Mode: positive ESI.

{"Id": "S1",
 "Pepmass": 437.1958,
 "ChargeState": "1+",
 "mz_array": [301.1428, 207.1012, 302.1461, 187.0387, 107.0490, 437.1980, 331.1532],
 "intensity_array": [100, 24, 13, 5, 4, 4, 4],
 "annotation": ["C18H21O4+", "C12H15O3+", "", "C11H7O3+", "C7H7O+", "C26H29O6+ (precursor)", "C19H23O5+"]}
Annotation: C26H29O6+; most likely C26H28O6 as [M+H]+. No structure assigned. RT 5.1 min.

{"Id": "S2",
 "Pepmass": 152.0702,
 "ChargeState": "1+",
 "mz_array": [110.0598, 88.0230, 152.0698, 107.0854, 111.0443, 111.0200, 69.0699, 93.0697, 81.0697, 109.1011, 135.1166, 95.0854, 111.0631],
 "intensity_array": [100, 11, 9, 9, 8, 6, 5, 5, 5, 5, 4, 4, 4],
 "annotation": ["C6H8NO+ (C2H2O lost)", "", "C8H10NO2+ (precursor)", "", "C6H7O2+ (C2H3N lost)", "", "C5H9+ (C3HNO2 lost)", "C7H9+ (CHNO2 lost)", "C6H9+ (C2HNO2 lost)", "", "", "", ""]}
Annotation: C8H10NO2+; most likely C8H9NO2 as [M+H]+. No structure assigned. RT 5.1 min.
Candidates for C8H9NO2 [M+H]+, with the chance of each: Acetaminophen, CC(=O)Nc1ccc(O)cc1, p=0.49; 3-Acetamidophenol, CC(=O)Nc1cccc(O)c1, p=0.13; N-(6-oxocyclohexa-1,4-dien-1-yl)acetamide, CC(=O)NC1=CCC=CC1=O, p=0.03; something else, p=0.35

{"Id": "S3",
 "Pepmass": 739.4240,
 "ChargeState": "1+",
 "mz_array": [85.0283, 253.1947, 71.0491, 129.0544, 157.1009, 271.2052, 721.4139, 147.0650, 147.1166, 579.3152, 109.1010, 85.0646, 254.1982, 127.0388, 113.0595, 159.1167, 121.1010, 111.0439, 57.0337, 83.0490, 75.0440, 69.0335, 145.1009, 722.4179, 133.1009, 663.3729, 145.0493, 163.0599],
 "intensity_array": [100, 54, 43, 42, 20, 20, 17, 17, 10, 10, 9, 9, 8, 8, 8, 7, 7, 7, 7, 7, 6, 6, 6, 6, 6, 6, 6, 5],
 "annotation": ["C4H5O2+", "C19H25+", "C4H7O+", "C6H9O3+", "C12H13+", "C19H27O+", "C39H61O12+ (H2O lost)", "C6H11O4+", "C11H15+", "C31H47O10+", "C8H13+", "C5H9O+", "", "C6H7O3+", "C6H9O2+", "C12H15+", "", "C6H7O2+", "C3H5O+", "C5H7O+", "C3H7O2+", "C4H5O+", "C11H13+", "", "C10H13+", "C36H55O11+ (C3H8O2 lost)", "C6H9O4+", "C6H11O5+"]}
Annotation: Tentatively CC1OC(OC2C(OC3CCC4(C)C(=CCC5C4CCC4(C)C5CC5OC6(CCC(CO)CO6)C(C)C54)C3)OC(CO)C(O)C2O)C(O)C(O)C1O or a related isomer (C39H62O13, [M+H]+). RT 5.1 min.

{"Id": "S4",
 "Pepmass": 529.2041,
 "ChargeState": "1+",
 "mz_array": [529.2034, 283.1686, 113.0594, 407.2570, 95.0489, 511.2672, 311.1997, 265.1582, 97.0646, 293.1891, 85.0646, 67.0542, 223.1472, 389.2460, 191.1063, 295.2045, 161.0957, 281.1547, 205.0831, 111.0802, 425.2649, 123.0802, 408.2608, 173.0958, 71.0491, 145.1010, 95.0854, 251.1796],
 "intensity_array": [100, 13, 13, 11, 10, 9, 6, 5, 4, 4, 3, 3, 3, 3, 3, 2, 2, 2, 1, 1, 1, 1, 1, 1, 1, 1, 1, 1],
 "annotation": ["C28H33O10+ (precursor)", "C19H23O2+", "C6H9O2+", "", "C6H7O+", "", "C21H27O2+", "C19H21O+", "C6H9O+", "C21H25O+", "C5H9O+", "C5H7+", "C17H19+", "", "C12H15O2+", "C21H27O+", "C11H13O+", "", "", "C7H11O+", "", "C8H11O+", "", "C12H13O+", "C4H7O+", "C11H13+", "C7H11+", "C19H23+"]}
Annotation: Tentative composition C28H33O10+. This scan alone may not settle the call. RT 5.0 min.

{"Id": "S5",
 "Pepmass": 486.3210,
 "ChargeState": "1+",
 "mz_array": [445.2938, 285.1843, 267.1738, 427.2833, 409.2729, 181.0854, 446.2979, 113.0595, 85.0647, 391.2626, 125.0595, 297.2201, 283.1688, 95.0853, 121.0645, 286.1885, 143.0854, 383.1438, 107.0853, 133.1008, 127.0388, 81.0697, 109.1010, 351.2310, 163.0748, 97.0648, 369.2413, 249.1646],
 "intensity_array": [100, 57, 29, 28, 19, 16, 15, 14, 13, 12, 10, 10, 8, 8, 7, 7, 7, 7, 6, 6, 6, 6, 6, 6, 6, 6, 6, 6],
 "annotation": ["C27H41O5+ (C2H3N lost)", "C19H25O2+", "C19H23O+", "C27H39O4+ (C2H5NO lost)", "C27H37O3+ (C2H7NO2 lost)", "C10H13O3+", "", "C6H9O2+", "C5H9O+", "C27H35O2+ (C2H9NO3 lost)", "C7H9O2+", "C21H29O+", "C19H23O2+", "C7H11+", "C8H9O+", "", "C11H11+", "", "C8H11+", "C10H13+", "C6H7O3+", "C6H9+", "C8H13+", "C24H31O2+", "C10H11O2+", "C6H9O+", "C24H33O3+", ""]}
Annotation: Tentative composition C29H44NO5+. Another ion of the same compound would help confirm this. RT 5.1 min.

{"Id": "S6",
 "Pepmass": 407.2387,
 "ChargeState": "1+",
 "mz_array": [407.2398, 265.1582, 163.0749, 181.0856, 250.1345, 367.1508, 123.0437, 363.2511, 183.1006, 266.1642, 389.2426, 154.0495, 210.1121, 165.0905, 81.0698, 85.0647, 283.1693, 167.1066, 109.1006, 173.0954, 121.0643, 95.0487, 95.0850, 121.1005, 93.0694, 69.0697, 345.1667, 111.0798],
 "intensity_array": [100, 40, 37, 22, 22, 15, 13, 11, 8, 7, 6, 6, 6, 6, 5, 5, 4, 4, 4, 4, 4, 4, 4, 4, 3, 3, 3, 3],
 "annotation": ["C21H36NaO6+ (precursor)", "C19H21O+", "C10H11O2+", "C10H13O3+", "", "", "C7H7O2+", "C20H36NaO4+ (CO2 lost)", "C10H15O3+", "", "", "", "", "C10H13O2+", "C6H9+", "C5H9O+", "C19H23O2+", "C10H15O2+", "C8H13+", "C12H13O+", "C8H9O+", "C6H7O+", "C7H11+", "", "C7H9+", "C5H9+", "", "C7H11O+"]}
Annotation: Tentative composition C21H36NaO6+. This scan alone may not settle the call. RT 5.1 min.

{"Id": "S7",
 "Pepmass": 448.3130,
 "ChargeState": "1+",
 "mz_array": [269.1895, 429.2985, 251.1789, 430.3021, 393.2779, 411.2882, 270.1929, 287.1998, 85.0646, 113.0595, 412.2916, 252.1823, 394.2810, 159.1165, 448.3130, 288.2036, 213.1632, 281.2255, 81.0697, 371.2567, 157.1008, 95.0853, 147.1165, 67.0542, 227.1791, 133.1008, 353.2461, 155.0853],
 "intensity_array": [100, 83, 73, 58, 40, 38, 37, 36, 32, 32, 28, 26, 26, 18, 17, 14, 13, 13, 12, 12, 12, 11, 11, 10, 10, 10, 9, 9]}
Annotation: Ion formula C27H43O5+; adduct and structure open. What was isolated is the M+1 isotope of that ion. RT 5.1 min.

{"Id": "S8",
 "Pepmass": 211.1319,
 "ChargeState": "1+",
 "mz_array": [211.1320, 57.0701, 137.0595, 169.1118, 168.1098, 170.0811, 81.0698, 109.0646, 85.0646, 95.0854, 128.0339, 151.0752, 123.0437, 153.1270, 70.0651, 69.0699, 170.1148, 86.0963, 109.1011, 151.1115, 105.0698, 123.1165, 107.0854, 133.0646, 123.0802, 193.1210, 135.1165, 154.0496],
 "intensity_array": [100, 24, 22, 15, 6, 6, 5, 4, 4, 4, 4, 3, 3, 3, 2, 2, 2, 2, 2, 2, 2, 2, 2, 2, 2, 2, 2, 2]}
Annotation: Small ions: 153.1270 C10H17O+, 151.1115 C10H15O+, 151.0752 C9H11O2+, 137.0595 C8H9O2+, 135.1165 C10H15+, 123.1165 C9H15+, 123.0802 C8H11O+, 123.0437 C7H7O2+, 109.1011 C8H13+, 109.0646 C7H9O+, 107.0854 C8H11+, 105.0698 C8H9+, 95.0854 C7H11+, 86.0963 C5H12N+, 85.0646 C5H9O+, 81.0698 C6H9+, 69.0699 C5H9+, 57.0701 C4H9+. RT 5.0 min.

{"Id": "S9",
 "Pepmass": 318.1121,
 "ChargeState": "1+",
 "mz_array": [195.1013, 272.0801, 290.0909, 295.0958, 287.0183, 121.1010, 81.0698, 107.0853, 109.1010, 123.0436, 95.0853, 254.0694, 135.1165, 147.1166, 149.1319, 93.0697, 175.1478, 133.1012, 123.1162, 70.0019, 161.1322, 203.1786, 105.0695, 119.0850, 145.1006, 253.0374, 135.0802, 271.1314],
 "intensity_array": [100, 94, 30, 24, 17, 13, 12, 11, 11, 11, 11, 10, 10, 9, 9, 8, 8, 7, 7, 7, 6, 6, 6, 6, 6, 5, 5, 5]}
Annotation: Small ions: 135.1165 C10H15+, 135.0802 C9H11O+, 133.1012 C10H13+, 123.1162 C9H15+, 123.0436 C7H7O2+, 119.0850 C9H11+, 109.1010 C8H13+, 107.0853 C8H11+, 105.0695 C8H9+, 95.0853 C7H11+, 93.0697 C7H9+, 81.0698 C6H9+. RT 5.1 min.

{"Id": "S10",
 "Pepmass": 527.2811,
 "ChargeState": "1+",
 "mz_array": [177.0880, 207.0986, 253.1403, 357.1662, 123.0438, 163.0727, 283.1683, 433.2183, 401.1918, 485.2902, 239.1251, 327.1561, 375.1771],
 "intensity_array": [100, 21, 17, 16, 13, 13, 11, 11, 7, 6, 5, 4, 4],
 "annotation": ["C9H14NaO2+", "C10H16NaO3+", "C12H22NaO4+", "", "C7H7O2+", "C8H12NaO2+", "C19H23O2+", "", "", "", "C11H20NaO4+", "", ""]}
Annotation: Tentative composition C25H44NaO10+. Another ion of the same compound would help confirm this. RT 5.1 min.

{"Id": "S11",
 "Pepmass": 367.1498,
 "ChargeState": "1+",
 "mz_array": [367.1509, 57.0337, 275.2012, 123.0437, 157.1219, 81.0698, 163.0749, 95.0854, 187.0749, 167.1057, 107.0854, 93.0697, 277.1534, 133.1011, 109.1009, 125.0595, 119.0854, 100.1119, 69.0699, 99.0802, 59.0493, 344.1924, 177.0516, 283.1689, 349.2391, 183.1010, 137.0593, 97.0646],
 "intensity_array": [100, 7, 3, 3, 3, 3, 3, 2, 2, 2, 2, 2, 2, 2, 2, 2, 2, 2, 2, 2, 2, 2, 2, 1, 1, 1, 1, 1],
 "annotation": ["C20H24NaO5+ (precursor)", "C3H5O+", "", "C7H7O2+", "C9H17O2+", "C6H9+", "C10H11O2+", "C7H11+", "C12H11O2+", "C10H15O2+", "C8H11+", "C7H9+", "", "C10H13+", "C8H13+", "C7H9O2+", "C9H11+", "", "C5H9+", "C6H11O+", "C3H7O+", "", "C8H10NaO3+", "C19H23O2+ (CHNaO3 lost)", "", "C10H15O3+", "C8H9O2+", "C6H9O+"]}
Annotation: C20H24NaO5+; most likely C20H24O5 as [M+Na]+. No structure assigned. This scan alone may not settle the call. RT 5.1 min.

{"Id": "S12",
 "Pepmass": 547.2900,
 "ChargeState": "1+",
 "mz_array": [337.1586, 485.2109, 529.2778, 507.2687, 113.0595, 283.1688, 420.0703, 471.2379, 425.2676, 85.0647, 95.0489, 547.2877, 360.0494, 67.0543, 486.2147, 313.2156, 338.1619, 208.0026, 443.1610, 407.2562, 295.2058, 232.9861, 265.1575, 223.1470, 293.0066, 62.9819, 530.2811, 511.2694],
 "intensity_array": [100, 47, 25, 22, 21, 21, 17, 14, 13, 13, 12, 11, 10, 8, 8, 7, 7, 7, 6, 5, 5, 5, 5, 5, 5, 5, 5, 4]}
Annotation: Tentative composition C30H43O9+. This scan alone may not settle the call. Some main peaks are unassigned, so the spectrum may be mixed. RT 5.0 min.

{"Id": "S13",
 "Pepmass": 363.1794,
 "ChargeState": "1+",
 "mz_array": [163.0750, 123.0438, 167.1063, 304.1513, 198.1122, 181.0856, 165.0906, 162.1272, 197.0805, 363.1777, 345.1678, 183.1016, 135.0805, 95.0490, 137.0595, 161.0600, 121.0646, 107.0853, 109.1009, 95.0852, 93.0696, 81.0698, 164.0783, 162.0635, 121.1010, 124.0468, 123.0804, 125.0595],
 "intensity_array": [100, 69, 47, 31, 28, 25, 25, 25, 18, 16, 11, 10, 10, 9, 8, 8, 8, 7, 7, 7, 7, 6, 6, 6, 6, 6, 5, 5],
 "annotation": ["C10H11O2+", "C7H7O2+", "C10H15O2+", "", "", "C10H13O3+", "C10H13O2+", "", "C10H13O4+", "C20H27O6+ (precursor)", "C20H25O5+ (H2O lost)", "C10H15O3+", "C9H11O+", "C6H7O+", "C8H9O2+", "C10H9O2+", "C8H9O+", "C8H11+", "C8H13+", "C7H11+", "C7H9+", "C6H9+", "", "", "", "", "C8H11O+", "C7H9O2+"]}
Annotation: C20H27O6+; most likely C20H26O6 as [M+H]+. No structure assigned. RT 5.1 min.

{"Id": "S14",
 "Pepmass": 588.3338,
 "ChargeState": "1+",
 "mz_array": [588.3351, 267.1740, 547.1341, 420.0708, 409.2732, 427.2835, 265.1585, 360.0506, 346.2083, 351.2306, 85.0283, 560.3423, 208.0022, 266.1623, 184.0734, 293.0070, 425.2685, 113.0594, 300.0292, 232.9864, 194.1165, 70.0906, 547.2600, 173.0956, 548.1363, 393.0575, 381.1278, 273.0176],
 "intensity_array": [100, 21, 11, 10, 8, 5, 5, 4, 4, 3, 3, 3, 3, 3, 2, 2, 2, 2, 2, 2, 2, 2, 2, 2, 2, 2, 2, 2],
 "annotation": ["C28H47N5NaO7+ (precursor)", "C19H23O+", "", "", "", "", "C19H21O+", "", "", "C24H31O2+", "C4H5O2+", "C27H47N5NaO6+ (CO lost)", "", "", "C10H11NNaO+", "", "", "C6H9O2+", "", "", "C11H16NO2+", "", "", "C12H13O+", "", "", "", ""]}
Annotation: C28H47N5NaO7+; most likely C28H47N5O7 as [M+Na]+. No structure assigned. This scan alone may not settle the call. RT 5.1 min.

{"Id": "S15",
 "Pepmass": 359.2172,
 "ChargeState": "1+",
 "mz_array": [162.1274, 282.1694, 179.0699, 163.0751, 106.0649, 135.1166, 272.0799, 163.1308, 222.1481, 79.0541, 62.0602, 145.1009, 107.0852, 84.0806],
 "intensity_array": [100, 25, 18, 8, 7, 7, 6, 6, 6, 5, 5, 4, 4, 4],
 "annotation": ["C11H16N+", "C15H24NO4+ (C2H7NO2 lost)", "C10H11O3+", "C10H11O2+", "C7H8N+", "C10H15+", "", "", "C13H20NO2+", "C6H7+", "C2H8NO+", "C11H13+", "C8H11+", "C5H10N+"]}
Annotation: Tentative composition C17H31N2O6+. This scan alone may not settle the call. RT 5.1 min.

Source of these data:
Organism: Alternaria
Instrument: Q Exactive
Method: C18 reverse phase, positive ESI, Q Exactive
Time: 3 weeks
Material: fungal culture extract
Extract: ethyl acetate
Project: Chemical and Genetic Fungal Diversity
